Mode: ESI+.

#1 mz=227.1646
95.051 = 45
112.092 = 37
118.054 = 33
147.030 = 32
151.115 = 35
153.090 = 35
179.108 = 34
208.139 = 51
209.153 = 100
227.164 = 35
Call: Tentative composition C13H23O3+. Some main peaks are unassigned, so the spectrum may be mixed. Retention 175 s.

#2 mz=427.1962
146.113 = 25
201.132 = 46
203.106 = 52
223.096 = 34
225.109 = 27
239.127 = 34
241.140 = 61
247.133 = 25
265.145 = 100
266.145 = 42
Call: Tentative composition C21H31O9+. This ion alone may not settle the call. Some main peaks are unassigned, so the spectrum may be mixed. Retention 172 s.

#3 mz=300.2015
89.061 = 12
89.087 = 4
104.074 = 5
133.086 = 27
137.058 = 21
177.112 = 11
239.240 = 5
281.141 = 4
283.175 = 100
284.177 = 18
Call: Neutral losses: NH3 to 283.175. Fragments with one fitting formula: 89.061 C4H9O2+. Formula: undetermined. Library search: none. Retention 174 s.

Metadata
Source: Homo sapiens
Instrument: maXis
Sample: material: house wall surface swab
Project: Amazon urbanization skin and environmental samples
Keywords: Amazon, skin, environment, urbanization
MassIVE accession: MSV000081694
